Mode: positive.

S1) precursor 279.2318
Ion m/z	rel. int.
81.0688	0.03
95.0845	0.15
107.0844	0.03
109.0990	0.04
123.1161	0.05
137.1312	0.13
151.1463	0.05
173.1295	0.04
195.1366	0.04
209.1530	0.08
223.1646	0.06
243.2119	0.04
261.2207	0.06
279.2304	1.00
Composition C18H31O2+; not identified further. Class: Fatty Acyls. Estimated probability 1.00. Retention time: 6.0 min.
Peak formulas, by exact mass: m/z 279.2304 C18H31O2+ precursor | m/z 261.2207 C18H29O+ loss of H2O | m/z 243.2119 C18H27+ loss of 2 H2O | m/z 209.1530 C13H21O2+ loss of C5H10 | m/z 195.1366 C12H19O2+ loss of C6H12 | m/z 137.1312 C10H17+ loss of C8H14O2 | m/z 123.1161 C9H15+ loss of C9H16O2 | m/z 107.0844 C8H11+ loss of C10H20O2 | m/z 95.0845 C7H11+ loss of C11H20O2 | m/z 81.0688 C6H9+ loss of C12H22O2

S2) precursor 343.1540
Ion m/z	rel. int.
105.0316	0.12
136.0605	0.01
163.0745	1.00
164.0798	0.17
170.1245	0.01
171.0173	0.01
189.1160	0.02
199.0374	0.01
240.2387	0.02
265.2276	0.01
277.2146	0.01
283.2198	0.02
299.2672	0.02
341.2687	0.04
Likely Di(propylene glycol) dibenzoate, CC(COCC(C)OC(=O)c1ccccc1)OC(=O)c1ccccc1 or a close isomer (C20H22O5, [M+H]+). A better scan would help confirm this. Estimated probability 0.70. Retention time: 6.0 min.
Peak formulas, by exact mass: m/z 163.0745 C10H11O2+ loss of C10H12O3
Possible structures for C20H22O5 [M+H]+ (probability): Di(propylene glycol) dibenzoate, CC(COCC(C)OC(=O)c1ccccc1)OC(=O)c1ccccc1 47% | 2-(2-benzoyloxypropoxy)propyl benzoate, CC(COC(=O)c1ccccc1)OCC(C)OC(=O)c1ccccc1 7% | 3-(3-benzoyloxypropoxy)propyl benzoate, O=C(OCCCOCCCOC(=O)c1ccccc1)c1ccccc1 7% | not listed 39%

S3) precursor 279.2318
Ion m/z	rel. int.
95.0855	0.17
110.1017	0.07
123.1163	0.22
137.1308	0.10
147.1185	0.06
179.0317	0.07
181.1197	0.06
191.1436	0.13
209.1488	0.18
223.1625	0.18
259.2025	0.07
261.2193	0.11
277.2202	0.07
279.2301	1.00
Composition C18H31O2+; not identified further. Retention time: 6.0 min.

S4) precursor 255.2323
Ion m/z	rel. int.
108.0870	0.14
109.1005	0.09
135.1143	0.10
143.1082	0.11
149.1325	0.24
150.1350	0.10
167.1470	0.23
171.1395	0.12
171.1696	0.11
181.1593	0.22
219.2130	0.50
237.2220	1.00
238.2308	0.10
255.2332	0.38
Composition C16H31O2+; not identified further. Retention time: 6.0 min.

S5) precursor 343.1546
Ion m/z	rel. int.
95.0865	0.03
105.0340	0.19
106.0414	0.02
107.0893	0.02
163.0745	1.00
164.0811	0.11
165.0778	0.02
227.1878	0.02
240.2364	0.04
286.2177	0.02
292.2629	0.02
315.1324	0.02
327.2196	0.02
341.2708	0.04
Likely Di(propylene glycol) dibenzoate, CC(COCC(C)OC(=O)c1ccccc1)OC(=O)c1ccccc1 (C20H22O5, [M+H]+). A better scan would help confirm this. Estimated probability 0.74. Retention time: 6.0 min.
Peak formulas, by exact mass: m/z 163.0745 C10H11O2+ loss of C10H12O3 | m/z 105.0340 C7H5O+ benzoyl
Possible structures for C20H22O5 [M+H]+ (probability): Di(propylene glycol) dibenzoate, CC(COCC(C)OC(=O)c1ccccc1)OC(=O)c1ccccc1 74% | 2-(2-benzoyloxypropoxy)propyl benzoate, CC(COC(=O)c1ccccc1)OCC(C)OC(=O)c1ccccc1 5% | not listed 21%

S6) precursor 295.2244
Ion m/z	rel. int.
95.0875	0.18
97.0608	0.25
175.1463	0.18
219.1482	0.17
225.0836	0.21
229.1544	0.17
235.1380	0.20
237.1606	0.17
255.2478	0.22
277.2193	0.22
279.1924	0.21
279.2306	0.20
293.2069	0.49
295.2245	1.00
Composition C18H31O3+; not identified further. A better scan would help confirm this. Some main peaks are unassigned, so the spectrum may be mixed. Retention time: 6.0 min.

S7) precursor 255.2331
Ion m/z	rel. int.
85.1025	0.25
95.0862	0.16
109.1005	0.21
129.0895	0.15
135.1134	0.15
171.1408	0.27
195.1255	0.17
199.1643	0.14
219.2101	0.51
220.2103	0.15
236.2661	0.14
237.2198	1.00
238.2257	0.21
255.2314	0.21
Composition C16H31O2+; not identified further. Retention time: 6.0 min.

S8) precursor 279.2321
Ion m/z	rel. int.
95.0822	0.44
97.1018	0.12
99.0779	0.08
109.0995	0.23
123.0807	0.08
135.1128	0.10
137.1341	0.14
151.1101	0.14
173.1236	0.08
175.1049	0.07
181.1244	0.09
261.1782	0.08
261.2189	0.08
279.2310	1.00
Likely formula C18H30O2 ([M+H]+, ion C18H31O2+). Retention time: 6.0 min.

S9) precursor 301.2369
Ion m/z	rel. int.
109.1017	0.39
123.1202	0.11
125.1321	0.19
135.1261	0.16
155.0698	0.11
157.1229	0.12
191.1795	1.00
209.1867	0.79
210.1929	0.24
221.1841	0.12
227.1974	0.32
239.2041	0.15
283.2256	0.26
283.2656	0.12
Composition C17H33O4+; not identified further. A better scan would help confirm this. Estimated probability 0.95. Retention time: 6.0 min.
Peak formulas, by exact mass: m/z 283.2256 C17H31O3+ loss of H2O | m/z 191.1795 C14H23+ loss of C3H10O4 | m/z 157.1229 C9H17O2+ loss of C8H16O2 | m/z 155.0698 C8H11O3+ loss of C9H22O | m/z 125.1321 C9H17+ loss of C8H16O4 | m/z 109.1017 C8H13+ loss of C9H20O4

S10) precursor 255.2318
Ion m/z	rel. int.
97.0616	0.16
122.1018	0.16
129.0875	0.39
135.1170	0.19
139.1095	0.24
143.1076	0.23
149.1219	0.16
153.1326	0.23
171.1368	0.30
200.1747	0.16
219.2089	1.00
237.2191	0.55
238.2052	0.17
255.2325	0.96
Likely formula C16H30O2 ([M+H]+, ion C16H31O2+). Retention time: 6.1 min.

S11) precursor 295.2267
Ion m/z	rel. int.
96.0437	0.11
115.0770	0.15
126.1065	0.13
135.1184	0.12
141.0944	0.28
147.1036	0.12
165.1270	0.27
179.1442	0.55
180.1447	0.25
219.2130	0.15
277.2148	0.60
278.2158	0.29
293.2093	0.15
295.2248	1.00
Likely formula C18H30O3 ([M+H]+, ion C18H31O3+). Retention time: 6.1 min.

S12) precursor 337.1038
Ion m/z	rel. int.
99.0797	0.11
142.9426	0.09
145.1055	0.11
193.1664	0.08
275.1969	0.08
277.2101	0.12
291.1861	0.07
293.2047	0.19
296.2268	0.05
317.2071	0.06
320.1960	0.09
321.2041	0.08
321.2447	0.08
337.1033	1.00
Composition C18H18NaO5+; not identified further. Another ion of the same compound would help confirm this. Retention time: 6.1 min.

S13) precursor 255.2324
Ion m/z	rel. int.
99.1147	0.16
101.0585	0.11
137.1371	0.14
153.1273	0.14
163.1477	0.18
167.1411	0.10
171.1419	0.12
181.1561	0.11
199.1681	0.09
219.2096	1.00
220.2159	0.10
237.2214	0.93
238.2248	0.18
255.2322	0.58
Likely formula C16H30O2 ([M+H]+, ion C16H31O2+). Class: Lactones. Estimated probability 0.70. Retention time: 6.1 min.
Peak formulas, by exact mass: m/z 255.2322 C16H31O2+ precursor | m/z 237.2214 C16H29O+ loss of H2O | m/z 219.2096 C16H27+ loss of 2 H2O | m/z 199.1681 C12H23O2+ loss of C4H8 | m/z 153.1273 C10H17O+ loss of C6H14O | m/z 101.0585 C5H9O2+ loss of C11H22
Possible structures for C16H30O2 [M+H]+ (probability): 5-Dodecyldihydro-2(3H)-furanone, CCCCCCCCCCCCC1CCC(=O)O1 15% | not listed 85%

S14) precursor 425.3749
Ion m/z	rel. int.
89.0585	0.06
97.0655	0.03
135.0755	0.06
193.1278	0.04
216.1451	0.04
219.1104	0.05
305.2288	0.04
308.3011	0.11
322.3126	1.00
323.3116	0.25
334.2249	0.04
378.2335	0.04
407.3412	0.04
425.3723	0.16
Likely formula C25H48N2O3 ([M+H]+, ion C25H49N2O3+). A better scan would help confirm this. Estimated probability 0.89. Retention time: 6.1 min.
Peak formulas, by exact mass: m/z 425.3723 C25H49N2O3+ precursor | m/z 322.3126 C21H40NO+ loss of C4H9NO2 | m/z 135.0755 C4H11N2O3+
Possible structures (probability): CCCCCCCCC=CCCCCCCCC(=O)NCCC[N+](C)(C)CC(=O)[O-] as [M+H]+ 34% | CCCCCCCCC=CCCCCCCCC(=O)NCCC[N+](C)(C)CC(=O)O as [M]+ 17% | CCCCCCC=CCCCCCCCCCC(=O)NCCC[N+](C)(C)CC(=O)[O-] as [M+H]+ 5% | not listed 44%

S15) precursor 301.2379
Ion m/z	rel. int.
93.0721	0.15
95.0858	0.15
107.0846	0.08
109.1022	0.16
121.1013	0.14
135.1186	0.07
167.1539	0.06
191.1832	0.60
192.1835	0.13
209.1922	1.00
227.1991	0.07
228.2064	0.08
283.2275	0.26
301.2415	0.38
Composition C17H33O4+; not identified further. A better scan would help confirm this. Some main peaks are unassigned, so the spectrum may be mixed. Retention time: 6.1 min.

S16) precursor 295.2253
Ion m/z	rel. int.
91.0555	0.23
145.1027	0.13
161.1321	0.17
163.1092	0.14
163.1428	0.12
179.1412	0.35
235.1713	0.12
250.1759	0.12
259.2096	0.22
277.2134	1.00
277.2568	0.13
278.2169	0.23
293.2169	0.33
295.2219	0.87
Precursor loses H2O to 277.2134. By mass alone: 161.1321 C12H17+, 91.0555 C7H7+. Possible markers: 91.0555 (benzyl or tropylium). Formula: undetermined. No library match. Retention time: 6.1 min.

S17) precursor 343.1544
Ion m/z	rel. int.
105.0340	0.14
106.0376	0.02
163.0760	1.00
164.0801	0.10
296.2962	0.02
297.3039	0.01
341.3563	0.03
[M+H]+ of C20H22O5; best candidate, uncertain: Di(propylene glycol) dibenzoate, CC(COCC(C)OC(=O)c1ccccc1)OC(=O)c1ccccc1. Class: Benzene and substituted derivatives. Estimated probability 0.61. Retention time: 6.1 min.
Peak formulas, by exact mass: m/z 163.0760 C10H11O2+ loss of C10H12O3 | m/z 105.0340 C7H5O+
Possible structures for C20H22O5 [M+H]+ (probability): Di(propylene glycol) dibenzoate, CC(COCC(C)OC(=O)c1ccccc1)OC(=O)c1ccccc1 61% | 2-(2-benzoyloxypropoxy)propyl benzoate, CC(COC(=O)c1ccccc1)OCC(C)OC(=O)c1ccccc1 11% | 3-(3-benzoyloxypropoxy)propyl benzoate, O=C(OCCCOCCCOC(=O)c1ccccc1)c1ccccc1 10% | 2-(1-benzoyloxypropan-2-yloxy)propyl benzoate, CC(COC(=O)c1ccccc1)OC(C)COC(=O)c1ccccc1 9% | not listed 9%

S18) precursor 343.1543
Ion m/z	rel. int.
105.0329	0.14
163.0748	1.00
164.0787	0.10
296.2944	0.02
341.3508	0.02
[M+H]+ of C20H22O5; best candidate, uncertain: Di(propylene glycol) dibenzoate, CC(COCC(C)OC(=O)c1ccccc1)OC(=O)c1ccccc1. Class: Benzene and substituted derivatives. Estimated probability 0.61. Retention time: 6.1 min.
Peak formulas, by exact mass: m/z 163.0748 C10H11O2+ loss of C10H12O3 | m/z 105.0329 C7H5O+
Possible structures for C20H22O5 [M+H]+ (probability): Di(propylene glycol) dibenzoate, CC(COCC(C)OC(=O)c1ccccc1)OC(=O)c1ccccc1 61% | 2-(2-benzoyloxypropoxy)propyl benzoate, CC(COC(=O)c1ccccc1)OCC(C)OC(=O)c1ccccc1 11% | 3-(3-benzoyloxypropoxy)propyl benzoate, O=C(OCCCOCCCOC(=O)c1ccccc1)c1ccccc1 10% | 2-(1-benzoyloxypropan-2-yloxy)propyl benzoate, CC(COC(=O)c1ccccc1)OC(C)COC(=O)c1ccccc1 9% | not listed 9%

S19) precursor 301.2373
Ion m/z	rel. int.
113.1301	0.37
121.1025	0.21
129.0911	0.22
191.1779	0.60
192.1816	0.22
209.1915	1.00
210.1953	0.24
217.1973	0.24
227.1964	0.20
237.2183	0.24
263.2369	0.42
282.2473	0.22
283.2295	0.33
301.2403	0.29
A weak lead: MG 14:1, C17H32O4, [M+H]+. Retention time: 6.2 min.

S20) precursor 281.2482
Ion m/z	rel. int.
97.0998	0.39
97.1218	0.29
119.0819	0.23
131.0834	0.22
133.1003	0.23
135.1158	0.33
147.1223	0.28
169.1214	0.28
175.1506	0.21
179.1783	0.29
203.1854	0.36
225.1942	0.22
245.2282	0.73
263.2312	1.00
Composition C18H33O2+; not identified further. A better scan would help confirm this. Some main peaks are unassigned, so the spectrum may be mixed. Retention time: 6.2 min.

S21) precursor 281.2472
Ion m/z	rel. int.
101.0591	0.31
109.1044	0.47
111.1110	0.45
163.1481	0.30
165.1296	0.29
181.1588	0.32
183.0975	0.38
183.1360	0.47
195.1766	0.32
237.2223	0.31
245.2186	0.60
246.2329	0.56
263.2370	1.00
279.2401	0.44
Precursor loses H2O to 263.2370. By mass alone: 163.1481 C12H19+. Formula: undetermined. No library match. Retention time: 6.2 min.

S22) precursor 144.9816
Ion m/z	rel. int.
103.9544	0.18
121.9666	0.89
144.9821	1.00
Ion formula probably C5H2N2NaS+. A better scan would help confirm this. Retention time: 6.2 min.

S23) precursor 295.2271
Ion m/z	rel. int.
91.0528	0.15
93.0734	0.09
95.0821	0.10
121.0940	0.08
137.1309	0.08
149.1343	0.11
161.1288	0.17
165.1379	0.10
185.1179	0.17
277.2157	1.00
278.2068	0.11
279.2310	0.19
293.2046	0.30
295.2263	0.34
Composition C18H31O3+; not identified further. Estimated probability 0.97. Retention time: 6.2 min.
Peak formulas, by exact mass: m/z 295.2263 C18H31O3+ precursor | m/z 277.2157 C18H29O2+ loss of H2O | m/z 185.1179 C10H17O3+ loss of C8H14 | m/z 91.0528 C7H7+

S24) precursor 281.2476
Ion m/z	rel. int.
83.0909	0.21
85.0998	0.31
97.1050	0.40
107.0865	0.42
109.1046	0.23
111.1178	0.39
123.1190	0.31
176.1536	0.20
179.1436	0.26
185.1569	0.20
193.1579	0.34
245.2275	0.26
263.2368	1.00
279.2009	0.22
Composition C18H33O2+; not identified further. Retention time: 6.2 min.

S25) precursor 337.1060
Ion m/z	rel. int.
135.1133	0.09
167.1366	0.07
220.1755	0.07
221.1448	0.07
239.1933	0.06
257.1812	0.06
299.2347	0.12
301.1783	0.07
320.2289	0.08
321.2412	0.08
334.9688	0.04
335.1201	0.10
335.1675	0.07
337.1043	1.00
Composition C18H18NaO5+; not identified further. Another ion of the same compound would help confirm this. Retention time: 6.2 min.

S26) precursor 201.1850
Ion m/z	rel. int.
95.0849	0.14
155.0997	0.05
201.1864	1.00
Likely formula C12H24O2 ([M+H]+, ion C12H25O2+). A better scan would help confirm this. Estimated probability 0.89. Retention time: 6.3 min.
Peak formulas, by exact mass: m/z 201.1864 C12H25O2+ precursor | m/z 95.0849 C7H11+ loss of C5H14O2
Possible structures for C12H24O2 [M+H]+ (probability): Decyl acetate, CCCCCCCCCCOC(C)=O 39% | 5-methylhexyl pentanoate, CCCCC(=O)OCCCCC(C)C 7% | not listed 54%

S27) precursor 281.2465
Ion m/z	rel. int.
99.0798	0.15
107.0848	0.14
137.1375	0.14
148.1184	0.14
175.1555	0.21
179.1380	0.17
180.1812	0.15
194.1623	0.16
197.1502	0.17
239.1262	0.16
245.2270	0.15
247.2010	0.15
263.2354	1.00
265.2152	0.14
Composition C18H33O2+; not identified further. Some main peaks are unassigned, so the spectrum may be mixed. Retention time: 6.3 min.

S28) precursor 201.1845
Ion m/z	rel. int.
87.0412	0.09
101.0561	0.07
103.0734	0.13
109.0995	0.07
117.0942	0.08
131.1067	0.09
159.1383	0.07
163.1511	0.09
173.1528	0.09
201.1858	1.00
Likely formula C12H24O2 ([M+H]+, ion C12H25O2+). Retention time: 6.3 min.

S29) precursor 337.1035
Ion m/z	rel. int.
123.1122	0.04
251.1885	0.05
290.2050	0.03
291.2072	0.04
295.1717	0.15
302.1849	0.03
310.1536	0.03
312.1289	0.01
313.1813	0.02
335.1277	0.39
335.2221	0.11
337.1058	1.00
Ion formula probably C18H18NaO5+. Another ion of the same compound would help confirm this. Retention time: 6.3 min.

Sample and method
Source: Homo sapiens
Acquired on: maXis
Study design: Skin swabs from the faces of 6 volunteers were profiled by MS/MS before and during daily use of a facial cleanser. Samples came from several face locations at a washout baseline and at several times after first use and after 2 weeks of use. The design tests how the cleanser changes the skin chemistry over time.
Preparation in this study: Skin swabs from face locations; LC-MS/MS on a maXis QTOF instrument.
Time: day 14, 24 hours after use
Treatment: Colgate facial cleanser
Material: facial skin swab
Dataset: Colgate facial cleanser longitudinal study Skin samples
Tags: Facial cleanser, skin, temporal
Repository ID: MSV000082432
